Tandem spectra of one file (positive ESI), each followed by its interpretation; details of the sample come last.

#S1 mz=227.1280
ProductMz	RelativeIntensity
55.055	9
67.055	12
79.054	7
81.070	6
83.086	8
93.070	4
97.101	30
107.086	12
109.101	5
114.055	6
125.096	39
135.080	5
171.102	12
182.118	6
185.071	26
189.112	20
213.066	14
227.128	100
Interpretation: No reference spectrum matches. No confident formula. Neutral losses: C6H10O4 to 81.070. By mass alone: 171.102 C9H15O3+, 135.080 C9H11O+, 125.096 C8H13O+, 109.101 C8H13+, 107.086 C8H11+, 97.101 C7H13+, 93.070 C7H9+, 83.086 C6H11+, 81.070 C6H9+, 79.054 C6H7+, 67.055 C5H7+, 55.055 C4H7+. It comes off at 331 s.

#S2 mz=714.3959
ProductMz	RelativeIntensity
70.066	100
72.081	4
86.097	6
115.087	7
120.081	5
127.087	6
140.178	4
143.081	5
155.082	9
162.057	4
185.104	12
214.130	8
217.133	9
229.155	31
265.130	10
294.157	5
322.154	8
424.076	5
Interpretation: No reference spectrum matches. No confident formula. By mass alone: 155.082 C7H11N2O2+, 127.087 C6H11N2O+, 115.087 C5H11N2O+, 86.097 C5H12N+, 70.066 C4H8N+. Commonly read as 70.066 (proline immonium), though other structures fit. It comes off at 333 s.

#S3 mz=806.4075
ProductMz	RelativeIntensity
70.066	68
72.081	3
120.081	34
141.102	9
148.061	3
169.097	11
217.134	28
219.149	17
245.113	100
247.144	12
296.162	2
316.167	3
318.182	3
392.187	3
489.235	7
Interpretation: Likely CC(NC(=O)C(NC(=O)C(N)Cc1ccccc1)C(C)C)C(=O)N1CCCC1C(=O)NC(Cc1ccccc1)C(=O)N1CCCC1C(=O)NC(CCC(=O)O)C(=O)O or a close isomer (C41H55N7O10, [M+H]+). Class: Carboxylic acids and derivatives. It comes off at 333 s.
Ranked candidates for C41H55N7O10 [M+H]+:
74% CC(NC(=O)C(NC(=O)C(N)Cc1ccccc1)C(C)C)C(=O)N1CCCC1C(=O)NC(Cc1ccccc1)C(=O)N1CCCC1C(=O)NC(CCC(=O)O)C(=O)O
26% none of these
Peak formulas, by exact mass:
m/z 70.066 C4H8N+
m/z 120.081 C8H10N+
m/z 141.102 C7H13N2O+
m/z 169.097 C8H13N2O2+
m/z 217.134 C13H17N2O+
m/z 219.149 C13H19N2O+
m/z 245.113 C10H17N2O5+
m/z 247.144 C14H19N2O2+
m/z 489.235 C24H33N4O7+

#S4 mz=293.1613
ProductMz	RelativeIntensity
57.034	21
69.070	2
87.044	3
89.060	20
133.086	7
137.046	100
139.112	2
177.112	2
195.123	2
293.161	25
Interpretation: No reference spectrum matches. Formula candidates: C14H21N4O3+ 0.90. If right, neutral C14H20N4O3, [M+H]+. Under C14H21N4O3+: fragment formulas: 137.046 C5H5N4O+, 57.034 C3H5O+. It comes off at 336 s.

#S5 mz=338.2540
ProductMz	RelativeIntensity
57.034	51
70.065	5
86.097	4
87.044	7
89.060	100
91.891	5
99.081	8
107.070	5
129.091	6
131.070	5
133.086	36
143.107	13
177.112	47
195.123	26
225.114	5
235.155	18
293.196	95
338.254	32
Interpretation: C16H36NO6+; most likely C16H32O6 as [M+NH4]+. No structure assigned. It comes off at 337 s.
Peak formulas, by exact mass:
m/z 57.034 C3H5O+
m/z 87.044 C4H7O2+
m/z 89.060 C4H9O2+
m/z 99.081 C6H11O+
m/z 107.070 C4H11O3+
m/z 129.091 C7H13O2+
m/z 131.070 C6H11O3+
m/z 133.086 C6H13O3+
m/z 143.107 C8H15O2+
m/z 177.112 C8H17O4+
m/z 195.123 C8H19O5+
m/z 235.155 C11H23O5+
m/z 293.196 C14H29O6+ (loss of C2H7N)
m/z 338.254 C16H36NO6+ precursor

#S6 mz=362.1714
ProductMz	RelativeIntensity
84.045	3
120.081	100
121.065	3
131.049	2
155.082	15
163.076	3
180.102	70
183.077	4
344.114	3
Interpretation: C18H24N3O5+; most likely C18H23N3O5 as [M+H]+. No structure assigned. It comes off at 339 s.
Peak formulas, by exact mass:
m/z 120.081 C8H10N+
m/z 155.082 C7H11N2O2+
m/z 180.102 C10H14NO2+
m/z 183.077 C8H11N2O3+

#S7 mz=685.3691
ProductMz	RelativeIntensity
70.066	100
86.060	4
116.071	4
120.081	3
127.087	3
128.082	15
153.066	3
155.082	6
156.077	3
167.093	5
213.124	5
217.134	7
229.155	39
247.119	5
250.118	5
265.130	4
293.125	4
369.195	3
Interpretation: Tentative composition C33H49N8O8+. It comes off at 341 s.
Peak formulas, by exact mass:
m/z 70.066 C4H8N+
m/z 86.060 C4H8NO+
m/z 128.082 C5H10N3O+
m/z 155.082 C7H11N2O2+
m/z 167.093 C7H11N4O+
m/z 213.124 C10H17N2O3+
m/z 217.134 C13H17N2O+
m/z 229.155 C11H21N2O3+
m/z 250.118 C12H16N3O3+
m/z 265.130 C12H17N4O3+

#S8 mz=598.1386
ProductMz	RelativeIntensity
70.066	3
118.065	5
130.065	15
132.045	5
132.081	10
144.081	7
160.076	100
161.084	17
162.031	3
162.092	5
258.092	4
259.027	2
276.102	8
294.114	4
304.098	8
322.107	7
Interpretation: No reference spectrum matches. Formula candidates: C25H28NO16+ 0.22. By mass alone: 144.081 C10H10N+, 132.081 C9H10N+, 130.065 C9H8N+, 118.065 C8H8N+. Commonly read as 130.065 (indole methylene), though other structures fit. It comes off at 342 s.

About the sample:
MS platform: Q Exactive
Extract: methanol-water 1:1
Method: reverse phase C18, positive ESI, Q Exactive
Material: Burger
Data set: Burger ingredients common human diet
Keywords: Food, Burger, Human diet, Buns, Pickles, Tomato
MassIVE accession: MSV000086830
